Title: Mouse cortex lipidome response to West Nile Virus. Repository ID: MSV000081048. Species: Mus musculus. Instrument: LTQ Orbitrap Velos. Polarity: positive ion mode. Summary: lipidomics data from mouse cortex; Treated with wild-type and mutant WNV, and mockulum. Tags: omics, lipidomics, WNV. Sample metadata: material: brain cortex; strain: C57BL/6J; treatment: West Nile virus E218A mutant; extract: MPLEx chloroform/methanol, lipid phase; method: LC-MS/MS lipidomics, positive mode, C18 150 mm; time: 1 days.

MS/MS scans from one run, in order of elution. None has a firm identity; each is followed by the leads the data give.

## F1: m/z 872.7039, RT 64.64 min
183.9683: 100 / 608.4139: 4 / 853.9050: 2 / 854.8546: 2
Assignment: Tentative composition C50H99NO8P+. This scan alone may not settle the call. Some main peaks are unassigned, so the spectrum may be mixed.

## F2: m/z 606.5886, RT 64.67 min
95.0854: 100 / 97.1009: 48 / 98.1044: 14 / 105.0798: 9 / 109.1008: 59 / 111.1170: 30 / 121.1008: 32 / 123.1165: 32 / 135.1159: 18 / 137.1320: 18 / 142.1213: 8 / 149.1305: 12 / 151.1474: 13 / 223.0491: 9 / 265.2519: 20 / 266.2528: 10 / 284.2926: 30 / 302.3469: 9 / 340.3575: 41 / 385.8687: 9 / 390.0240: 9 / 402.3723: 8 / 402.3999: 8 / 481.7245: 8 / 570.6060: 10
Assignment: Small ions: 151.1474 C11H19+, 137.1320 C10H17+, 135.1159 C10H15+, 123.1165 C9H15+, 121.1008 C9H13+, 111.1170 C8H15+, 109.1008 C8H13+, 97.1009 C7H13+, 95.0854 C7H11+.

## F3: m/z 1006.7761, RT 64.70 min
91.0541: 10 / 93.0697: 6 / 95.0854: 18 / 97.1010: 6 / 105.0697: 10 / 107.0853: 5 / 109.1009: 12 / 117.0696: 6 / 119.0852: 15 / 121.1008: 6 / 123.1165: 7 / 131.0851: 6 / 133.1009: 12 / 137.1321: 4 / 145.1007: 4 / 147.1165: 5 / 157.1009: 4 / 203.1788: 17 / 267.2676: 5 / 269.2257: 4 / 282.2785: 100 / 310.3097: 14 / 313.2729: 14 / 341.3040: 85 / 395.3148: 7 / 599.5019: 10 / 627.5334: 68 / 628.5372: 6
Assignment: Tentative composition C59H109NO9P+.
Ranked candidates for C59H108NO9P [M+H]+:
CCCCCC=CCC=CCC=CCC=CCCCC(=O)OC(COC(=O)CCCCCCCCCCCCCCCCC)COP(=O)(O)OCCNC(=O)CCCCCCCCCCCCCCC 25%
CCCCCC=CCC=CCC=CCC=CCCCC(=O)OCC(COP(=O)(O)OCCNC(=O)CCCCCCCCCCCCCCC)OC(=O)CCCCCCCCCCCCCCCCC 20%
other 55%
Peak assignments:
627.5334 = C41H71O4+
599.5019 = C39H67O4+
395.3148 = C24H43O4+
341.3040 = C21H41O3+
313.2729 = C19H37O3+
310.3097 = C20H40NO+
282.2785 = C18H36NO+
269.2257 = C20H29+
267.2676 = C18H35O+
203.1788 = C15H23+
157.1009 = C12H13+
147.1165 = C11H15+
145.1007 = C11H13+
133.1009 = C10H13+
131.0851 = C10H11+
123.1165 = C9H15+
121.1008 = C9H13+
119.0852 = C9H11+
117.0696 = C9H9+
109.1009 = C8H13+
107.0853 = C8H11+
105.0697 = C8H9+
97.1010 = C7H13+
95.0854 = C7H11+
93.0697 = C7H9+
91.0541 = C7H7+

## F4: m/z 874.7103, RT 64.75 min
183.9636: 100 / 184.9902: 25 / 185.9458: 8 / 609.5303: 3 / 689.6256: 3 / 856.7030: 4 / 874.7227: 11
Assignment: A weak lead: PC 42:1, C50H98NO8P, [M+H]+. The selected precursor is its M+2 isotope peak.

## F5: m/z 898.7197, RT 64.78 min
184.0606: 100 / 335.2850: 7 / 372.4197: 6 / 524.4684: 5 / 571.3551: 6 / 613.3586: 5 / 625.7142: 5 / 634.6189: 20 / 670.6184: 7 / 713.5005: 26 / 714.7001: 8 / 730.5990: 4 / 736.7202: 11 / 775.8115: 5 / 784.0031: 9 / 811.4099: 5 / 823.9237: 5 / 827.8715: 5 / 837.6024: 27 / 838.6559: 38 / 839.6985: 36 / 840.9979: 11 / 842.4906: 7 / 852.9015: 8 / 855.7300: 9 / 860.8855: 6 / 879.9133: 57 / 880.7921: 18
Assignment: Tentative composition C52H101NO8P+. This scan alone may not settle the call.

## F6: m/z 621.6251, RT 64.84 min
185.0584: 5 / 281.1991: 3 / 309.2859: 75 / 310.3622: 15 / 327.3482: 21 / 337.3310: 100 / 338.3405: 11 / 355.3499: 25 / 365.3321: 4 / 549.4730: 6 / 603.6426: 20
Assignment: The ion is C40H81N2O2+. This scan alone may not settle the call.

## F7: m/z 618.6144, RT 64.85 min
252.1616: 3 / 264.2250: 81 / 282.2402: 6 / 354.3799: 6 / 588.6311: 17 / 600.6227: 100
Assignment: The ion is C41H80NO2+. This scan alone may not settle the call. Some main peaks are unassigned, so the spectrum may be mixed.

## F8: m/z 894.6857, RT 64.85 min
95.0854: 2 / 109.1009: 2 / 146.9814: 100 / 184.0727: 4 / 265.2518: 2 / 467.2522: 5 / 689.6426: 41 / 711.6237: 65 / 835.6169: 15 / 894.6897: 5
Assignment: A weak lead: PC 42:1, C50H98NO8P, [M+Na]+. This ion alone may not settle the call.
Peak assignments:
894.6897 = C50H98NNaO8P+ (precursor)
835.6169 = C47H89NaO8P+ (loss of C3H9N)
146.9814 = C2H5NaO4P+

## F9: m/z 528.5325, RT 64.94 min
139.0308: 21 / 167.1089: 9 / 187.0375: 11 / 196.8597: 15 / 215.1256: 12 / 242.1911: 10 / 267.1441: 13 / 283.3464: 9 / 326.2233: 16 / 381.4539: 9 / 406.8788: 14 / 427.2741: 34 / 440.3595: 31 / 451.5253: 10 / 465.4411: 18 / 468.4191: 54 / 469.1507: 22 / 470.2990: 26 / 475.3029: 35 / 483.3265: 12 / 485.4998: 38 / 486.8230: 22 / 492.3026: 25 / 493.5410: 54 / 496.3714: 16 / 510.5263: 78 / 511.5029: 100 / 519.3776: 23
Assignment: Tentative composition C33H70NO3+.

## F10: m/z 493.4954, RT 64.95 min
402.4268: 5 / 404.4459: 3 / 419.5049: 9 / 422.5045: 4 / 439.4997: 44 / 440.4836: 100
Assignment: Tentative composition C33H65O2+. This ion alone may not settle the call. Some main peaks are unassigned, so the spectrum may be mixed.

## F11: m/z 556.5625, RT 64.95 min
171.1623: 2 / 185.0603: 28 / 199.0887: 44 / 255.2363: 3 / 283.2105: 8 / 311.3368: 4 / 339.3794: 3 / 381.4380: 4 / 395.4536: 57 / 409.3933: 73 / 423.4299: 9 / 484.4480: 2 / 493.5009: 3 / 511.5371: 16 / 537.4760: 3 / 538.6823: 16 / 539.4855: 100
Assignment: Tentative composition C35H74NO3+. This scan alone may not settle the call. Some main peaks are unassigned, so the spectrum may be mixed.

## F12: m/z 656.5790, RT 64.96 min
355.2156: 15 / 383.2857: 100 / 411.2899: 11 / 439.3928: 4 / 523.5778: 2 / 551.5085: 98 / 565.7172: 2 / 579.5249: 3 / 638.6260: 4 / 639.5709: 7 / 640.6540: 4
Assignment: Tentative composition C39H78NO6+.

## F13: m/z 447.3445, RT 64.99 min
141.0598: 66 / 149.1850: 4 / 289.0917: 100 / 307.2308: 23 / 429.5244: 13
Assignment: Tentative composition C28H47O4+. This scan alone may not settle the call. Some main peaks are unassigned, so the spectrum may be mixed.

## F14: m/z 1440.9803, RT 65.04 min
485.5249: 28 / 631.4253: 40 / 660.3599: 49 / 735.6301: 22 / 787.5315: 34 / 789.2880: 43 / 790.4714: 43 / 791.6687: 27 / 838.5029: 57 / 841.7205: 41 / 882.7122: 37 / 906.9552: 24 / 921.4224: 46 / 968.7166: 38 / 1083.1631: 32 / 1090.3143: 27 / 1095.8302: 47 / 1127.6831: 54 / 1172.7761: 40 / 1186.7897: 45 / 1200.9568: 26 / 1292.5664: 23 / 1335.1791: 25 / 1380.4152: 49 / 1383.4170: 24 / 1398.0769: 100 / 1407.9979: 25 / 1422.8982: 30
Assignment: Tentative composition C79H144NO17P2+. Some main peaks are unassigned, so the spectrum may be mixed.

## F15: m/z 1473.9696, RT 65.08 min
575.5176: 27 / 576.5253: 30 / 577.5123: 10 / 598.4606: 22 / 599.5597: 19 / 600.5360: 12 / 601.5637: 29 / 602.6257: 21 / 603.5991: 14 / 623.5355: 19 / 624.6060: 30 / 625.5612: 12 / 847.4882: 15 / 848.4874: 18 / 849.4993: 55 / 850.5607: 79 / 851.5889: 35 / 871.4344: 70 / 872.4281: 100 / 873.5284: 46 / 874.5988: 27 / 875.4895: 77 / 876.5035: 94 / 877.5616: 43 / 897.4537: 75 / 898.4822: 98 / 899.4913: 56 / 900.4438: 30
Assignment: Tentative composition C81H144NaO17P2+. This scan alone may not settle the call. Some main peaks are unassigned, so the spectrum may be mixed.

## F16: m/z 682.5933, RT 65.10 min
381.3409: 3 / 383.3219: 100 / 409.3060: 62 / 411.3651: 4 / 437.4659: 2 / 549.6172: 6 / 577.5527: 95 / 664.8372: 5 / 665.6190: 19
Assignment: Tentative composition C41H80NO6+.

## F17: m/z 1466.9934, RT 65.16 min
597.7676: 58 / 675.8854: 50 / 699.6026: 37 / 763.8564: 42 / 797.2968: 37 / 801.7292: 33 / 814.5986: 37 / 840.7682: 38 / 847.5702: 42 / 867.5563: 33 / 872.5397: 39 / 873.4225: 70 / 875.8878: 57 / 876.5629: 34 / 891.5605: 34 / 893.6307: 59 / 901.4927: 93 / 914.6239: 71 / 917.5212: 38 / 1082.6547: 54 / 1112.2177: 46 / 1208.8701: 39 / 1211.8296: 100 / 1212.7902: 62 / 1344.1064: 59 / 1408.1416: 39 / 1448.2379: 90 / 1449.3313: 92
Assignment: Tentative composition C81H144NO17P2+. The selected precursor is its M+2 isotope peak.

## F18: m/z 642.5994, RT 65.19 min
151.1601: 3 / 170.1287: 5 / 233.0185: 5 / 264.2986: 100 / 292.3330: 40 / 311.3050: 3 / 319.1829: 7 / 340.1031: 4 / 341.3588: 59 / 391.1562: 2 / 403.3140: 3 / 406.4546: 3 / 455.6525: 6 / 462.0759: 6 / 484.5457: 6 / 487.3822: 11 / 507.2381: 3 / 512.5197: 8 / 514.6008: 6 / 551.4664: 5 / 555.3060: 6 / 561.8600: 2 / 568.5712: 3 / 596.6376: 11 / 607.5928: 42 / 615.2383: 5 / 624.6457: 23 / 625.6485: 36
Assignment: Tentative composition C39H80NO5+. Some main peaks are unassigned, so the spectrum may be mixed.

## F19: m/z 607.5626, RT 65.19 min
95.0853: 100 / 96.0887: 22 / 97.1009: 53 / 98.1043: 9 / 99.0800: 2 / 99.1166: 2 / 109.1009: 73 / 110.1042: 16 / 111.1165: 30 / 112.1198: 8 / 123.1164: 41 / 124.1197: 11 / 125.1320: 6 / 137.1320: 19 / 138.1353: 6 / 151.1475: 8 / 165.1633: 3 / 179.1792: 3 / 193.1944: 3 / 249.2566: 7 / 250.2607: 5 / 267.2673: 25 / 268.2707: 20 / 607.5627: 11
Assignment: The ion is C39H75O4+. Class: Glycerolipids.
Peak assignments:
607.5627 = C39H75O4+ (precursor)
267.2673 = C18H35O+
249.2566 = C18H33+
151.1475 = C11H19+
137.1320 = C10H17+
125.1320 = C9H17+
123.1164 = C9H15+
111.1165 = C8H15+
109.1009 = C8H13+
97.1009 = C7H13+
95.0853 = C7H11+
